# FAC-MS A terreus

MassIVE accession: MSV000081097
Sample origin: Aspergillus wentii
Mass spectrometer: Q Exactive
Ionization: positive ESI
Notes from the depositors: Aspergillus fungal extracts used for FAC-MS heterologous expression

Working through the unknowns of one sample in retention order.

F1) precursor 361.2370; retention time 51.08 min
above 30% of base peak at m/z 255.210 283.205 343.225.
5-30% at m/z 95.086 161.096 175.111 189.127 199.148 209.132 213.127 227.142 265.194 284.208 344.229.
Fragments with one fitting formula: 95.086 C7H11+.

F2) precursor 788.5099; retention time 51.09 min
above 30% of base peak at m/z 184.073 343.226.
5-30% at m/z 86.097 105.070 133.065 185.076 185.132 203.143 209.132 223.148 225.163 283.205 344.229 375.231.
Fragments with one fitting formula: 105.070 C8H9+.

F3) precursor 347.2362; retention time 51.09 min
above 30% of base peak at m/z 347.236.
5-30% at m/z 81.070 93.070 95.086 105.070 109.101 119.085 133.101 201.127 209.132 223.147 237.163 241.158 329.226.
Fragments with one fitting formula: 133.101 C10H13+, 119.085 C9H11+, 109.101 C8H13+, 105.070 C8H9+, 95.086 C7H11+.
